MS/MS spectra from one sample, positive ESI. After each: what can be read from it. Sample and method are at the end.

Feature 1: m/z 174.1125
strong (>30%): 174.113 [precursor] 156.102 [C8H14NO2+ (loss of H2O)] 90.055 [C3H8NO2+ (loss of C5H8O)] 85.065 [C5H9O+ (loss of C3H7NO2)]
medium (5-30%): 114.089
weak (<5%): 151.015 146.066 145.069 130.137 128.105 115.036 112.081
-> C8H16NO3+; most likely C8H15NO3 as [M+H]+. No structure assigned. A better scan would help confirm this. Retention time: 148 s.
Candidates for C8H15NO3 [M+H]+, with the chance of each: swainsonine, OC1CN2CCCC(O)C2C1O: 44%; 1-(hydroxymethyl)-2,3,5,6,7,8-hexahydropyrrolizine-1,2-diol, OCC1(O)C(O)CN2CCCC21: 6%; 1,2,3,5,6,7,8,8a-octahydroindolizine-1,7,8-triol, OC1CCN2CCC(O)C2C1O: 5%; other: 45%

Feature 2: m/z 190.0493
strong (>30%): 190.049 [precursor] 162.055 [C9H8NO2+ (loss of CO)]
medium (5-30%): 163.056 144.044 [C9H6NO+ (loss of CH2O2)]
weak (<5%): 185.067 181.026 173.038 172.106 172.072 172.043 171.093 167.090 166.983 155.063 145.045 138.020 131.071 130.065 123.961 120.081 118.063 116.047 86.093
-> [M+H]+ of C10H7NO3; best candidate, uncertain: Kynurenic acid, O=C(O)c1cc(=O)c2ccccc2[nH]1. A better scan would help confirm this. Retention time: 147 s.
Candidates for C10H7NO3 [M+H]+, with the chance of each: Kynurenic acid, O=C(O)c1cc(=O)c2ccccc2[nH]1: 60%; 8-hydroxy-2-quinolinecarboxylic acid, O=C(O)c1ccc2cccc(O)c2n1: 4%; other: 36%

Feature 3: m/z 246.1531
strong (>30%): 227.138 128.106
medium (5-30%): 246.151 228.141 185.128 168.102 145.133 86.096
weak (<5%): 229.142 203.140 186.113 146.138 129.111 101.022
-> Tentative composition C11H21N2O4+. The selected precursor is its M+1 isotope peak. Retention time: 141 s.

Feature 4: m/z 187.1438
strong (>30%): 187.144 [precursor] 131.117 [C6H15N2O+ (loss of C3H4O)]
medium (5-30%): 145.134 [C7H17N2O+ (loss of C2H2O)] 143.073 128.106 [C7H14NO+ (piece *CCCCCNC(C)=O)] 114.090 [C6H12NO+ (piece *CCCCNC(C)=O)] 86.098
weak (<5%): 181.950 175.067 169.131 163.938 162.090 146.043 145.951 141.110 138.032 136.990 132.070 129.112 129.033 127.126 125.052 117.937 117.099 115.094 113.106 86.062
-> C9H18N2O2, seen as [M+H]+; assigned to N-(5-acetamidopentyl)acetamide, CC(=O)NCCCCCNC(C)=O. Class: Carboxylic acids and derivatives. A better scan would help confirm this. Retention time: 134 s.
Candidates for C9H18N2O2 [M+H]+, with the chance of each: N-(5-acetamidopentyl)acetamide, CC(=O)NCCCCCNC(C)=O: 93%; other: 7%

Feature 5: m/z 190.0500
strong (>30%): 190.050 [precursor] 162.054 [C9H8NO2+ (loss of CO)]
medium (5-30%): 144.043 [C9H6NO+ (loss of CH2O2)]
weak (<5%): 188.079 183.015 174.070 172.040 [C10H6NO2+ (loss of H2O)] 171.089 165.033 163.058 158.113 145.086 145.048 121.029 118.063 117.052 116.049 [C8H6N+ (loss of C2H2O3)]
-> [M+H]+ of C10H7NO3; best candidate, uncertain: Kynurenic acid, O=C(O)c1cc(=O)c2ccccc2[nH]1. A better scan would help confirm this. Retention time: 146 s.
Candidates for C10H7NO3 [M+H]+, with the chance of each: Kynurenic acid, O=C(O)c1cc(=O)c2ccccc2[nH]1: 54%; 8-hydroxy-2-quinolinecarboxylic acid, O=C(O)c1ccc2cccc(O)c2n1: 10%; other: 36%

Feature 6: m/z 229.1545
strong (>30%): 229.154 [precursor] 116.070 [C5H10NO2+ (loss of C6H11NO)] 86.096 [C5H12N+ (loss of C6H9NO3)]
medium (5-30%): 212.120 185.164 [C10H21N2O+ (loss of CO2)] 184.075 169.076 117.074
weak (<5%): 213.152 211.084 202.090 186.130 185.105 185.071 183.073 170.154 169.108 169.056 166.064 163.087 156.077 133.037 132.103 128.067 121.074 118.083 116.097 87.100
-> C11H21N2O3+; most likely C11H20N2O3 as [M+H]+. No structure assigned. Class: Carboxylic acids and derivatives. A better scan would help confirm this. Retention time: 139 s.
Candidates for C11H20N2O3 [M+H]+, with the chance of each: H-Ile-Pro-OH, CCC(C)C(N)C(=O)N1CCCC1C(=O)O: 10%; Leucylproline, CC(C)CC(N)C(=O)N1CCCC1C(=O)O: 8%; other: 82%

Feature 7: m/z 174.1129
strong (>30%): 174.111 [precursor] 156.101 [C8H14NO2+ (loss of H2O)] 90.054 [C3H8NO2+ (loss of C5H8O)] 85.064 [C5H9O+ (loss of C3H7NO2)]
medium (5-30%): 124.030 107.012
weak (<5%): 166.048 157.098 156.154 156.077 151.098 150.014 149.939 145.105 134.059 114.093 109.967 91.059 90.902 89.061 84.071 82.063
-> C8H16NO3+; most likely C8H15NO3 as [M+H]+. No structure assigned. A better scan would help confirm this. Retention time: 146 s.
Candidates for C8H15NO3 [M+H]+, with the chance of each: swainsonine, OC1CN2CCCC(O)C2C1O: 40%; 1-(hydroxymethyl)-2,3,5,6,7,8-hexahydropyrrolizine-1,2-diol, OCC1(O)C(O)CN2CCCC21: 5%; 1,2,3,5,6,7,8,8a-octahydroindolizine-1,7,8-triol, OC1CCN2CCC(O)C2C1O: 5%; other: 50%

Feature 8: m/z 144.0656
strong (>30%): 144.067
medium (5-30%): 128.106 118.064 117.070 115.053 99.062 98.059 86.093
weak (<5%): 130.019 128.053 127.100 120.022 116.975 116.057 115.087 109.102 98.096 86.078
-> Tentative composition C6H10NO3+. Retention time: 138 s.

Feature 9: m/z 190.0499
strong (>30%): 190.050 [precursor] 162.055 [C9H8NO2+ (loss of CO)]
medium (5-30%): 172.041 144.045 [C9H6NO+ (loss of CH2O2)]
weak (<5%): 172.980 163.069 162.106 154.075 147.109 143.116 138.066 134.062 130.066 125.134 116.048 113.038 77.006
-> [M+H]+ of C10H7NO3; best candidate, uncertain: Kynurenic acid, O=C(O)c1cc(=O)c2ccccc2[nH]1. A better scan would help confirm this. Retention time: 144 s.
Candidates for C10H7NO3 [M+H]+, with the chance of each: Kynurenic acid, O=C(O)c1cc(=O)c2ccccc2[nH]1: 54%; 8-hydroxy-2-quinolinecarboxylic acid, O=C(O)c1ccc2cccc(O)c2n1: 10%; other: 36%

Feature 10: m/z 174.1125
strong (>30%): 100.075 [C5H10NO+ (loss of C3H6O2)]
medium (5-30%): 174.111 [precursor]
weak (<5%): 160.079 157.110 156.102 [C8H14NO2+ (loss of H2O)] 155.101 146.056 134.060 118.082 106.063 104.052 102.080 101.077 101.059 86.061 81.033
-> C8H16NO3+; most likely C8H15NO3 as [M+H]+. No structure assigned. Retention time: 139 s.

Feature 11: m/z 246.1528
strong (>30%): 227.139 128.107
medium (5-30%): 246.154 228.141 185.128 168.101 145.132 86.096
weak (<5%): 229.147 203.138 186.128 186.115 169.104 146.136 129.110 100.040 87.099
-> Tentative composition C11H21N2O4+. The selected precursor is its M+1 isotope peak. Retention time: 140 s.

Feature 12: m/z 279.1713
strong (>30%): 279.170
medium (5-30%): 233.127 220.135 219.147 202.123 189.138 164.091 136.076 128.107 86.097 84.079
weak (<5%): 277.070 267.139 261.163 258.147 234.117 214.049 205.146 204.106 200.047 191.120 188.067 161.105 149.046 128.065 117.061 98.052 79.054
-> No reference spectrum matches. No confident formula. By mass alone: 79.054 C6H7+. Retention time: 145 s.

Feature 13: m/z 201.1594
strong (>30%): 201.159 [precursor] 145.134 [C7H17N2O+ (loss of C3H4O)]
medium (5-30%): 159.148 142.123 [C8H16NO+ (loss of C2H5NO)] 128.105 86.095 [C5H12N+ (loss of C5H9NO2)]
weak (<5%): 193.102 184.149 184.007 183.147 183.108 183.088 183.044 179.053 176.977 174.962 166.104 160.150 156.143 151.007 146.956 131.119 129.111 124.970 122.063 117.938 102.056 86.059
-> C10H21N2O2+; most likely C10H20N2O2 as [M+H]+. No structure assigned. A better scan would help confirm this. Retention time: 149 s.
Candidates for C10H20N2O2 [M+H]+, with the chance of each: CCC(=O)NCCCCCNC(C)=O (in silico): 10%; other: 90%

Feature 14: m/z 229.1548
strong (>30%): 229.155 [precursor] 212.118 116.071 [C5H10NO2+ (loss of C6H11NO)] 86.096 [C5H12N+ (loss of C6H9NO3)]
medium (5-30%): 117.073
weak (<5%): 213.125 210.185 210.072 195.090 184.097 183.095 181.948 172.094 171.095 168.090 155.050 141.108 132.100 120.080 84.081
-> C11H21N2O3+; most likely C11H20N2O3 as [M+H]+. No structure assigned. Class: Carboxylic acids and derivatives. A better scan would help confirm this. Retention time: 144 s.
Candidates for C11H20N2O3 [M+H]+, with the chance of each: H-Ile-Pro-OH, CCC(C)C(N)C(=O)N1CCCC1C(=O)O: 9%; Leucylproline, CC(C)CC(N)C(=O)N1CCCC1C(=O)O: 6%; other: 85%

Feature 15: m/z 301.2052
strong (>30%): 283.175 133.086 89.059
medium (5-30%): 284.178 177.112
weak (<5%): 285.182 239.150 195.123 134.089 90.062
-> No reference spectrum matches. No confident formula. By mass alone: 89.059 C4H9O2+. Often a marker: 89.059 (polyethylene glycol unit); isomers are possible. Retention time: 149 s.

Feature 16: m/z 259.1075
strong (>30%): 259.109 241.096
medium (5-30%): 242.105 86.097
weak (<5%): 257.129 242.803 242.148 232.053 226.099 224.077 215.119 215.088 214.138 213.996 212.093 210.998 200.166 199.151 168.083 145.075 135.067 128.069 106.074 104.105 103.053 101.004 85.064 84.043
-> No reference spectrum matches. Tentative formulas, best first: C14H15N2O3+ (score 0.94, explains 26%). The first would be C14H14N2O3 as [M+H]+. Under C14H15N2O3+: fragments: 241.096 C14H13N2O2+, 145.075 C9H9N2+, 85.064 C5H9O+. Losses from the precursor: H2O to 241.096. Retention time: 148 s.

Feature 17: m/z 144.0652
strong (>30%): 144.066 [precursor]
medium (5-30%): 128.104 98.059 [C5H8NO+ (loss of CH2O2)]
weak (<5%): 128.079 121.965 118.061 117.070 117.056 116.036 115.055 113.018 104.050 102.055 99.099 98.025 86.096
-> Tentative composition C6H10NO3+. Retention time: 136 s.

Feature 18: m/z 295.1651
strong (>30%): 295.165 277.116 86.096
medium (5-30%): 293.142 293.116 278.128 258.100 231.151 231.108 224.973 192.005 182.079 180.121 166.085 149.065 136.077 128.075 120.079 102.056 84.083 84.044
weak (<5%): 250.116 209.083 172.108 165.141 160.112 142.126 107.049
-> The ion is C15H23N2O4+. A better scan would help confirm this. Retention time: 145 s.

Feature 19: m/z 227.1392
strong (>30%): 227.140 [precursor] 185.128 [C9H17N2O2+ (loss of C2H2O)] 128.107 [C7H14NO+ (loss of C4H5NO2)] 116.070 [C5H10NO2+ (loss of C6H9NO)]
medium (5-30%): 186.954 169.081 168.105 86.096 [C5H12N+ (loss of C6H7NO3)]
weak (<5%): 212.122 210.190 208.108 205.123 186.117 178.073 169.064 163.102 149.093 145.928 143.960 137.079 137.024 136.076 [C8H10NO+ (loss of C3H9NO2)] 129.111 128.067 127.901 109.038 101.059 96.077
-> C11H19N2O3+; most likely C11H18N2O3 as [M+H]+. No structure assigned. Class: Carboxylic acids and derivatives. Retention time: 140 s.

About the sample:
Species: Homo sapiens
Acquired on: maXis
Preparation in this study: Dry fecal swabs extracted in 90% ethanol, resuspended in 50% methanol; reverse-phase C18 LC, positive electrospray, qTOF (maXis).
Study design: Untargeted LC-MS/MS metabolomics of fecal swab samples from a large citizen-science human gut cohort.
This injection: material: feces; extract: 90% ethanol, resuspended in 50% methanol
Title: AmericanGut3K dataset
Repository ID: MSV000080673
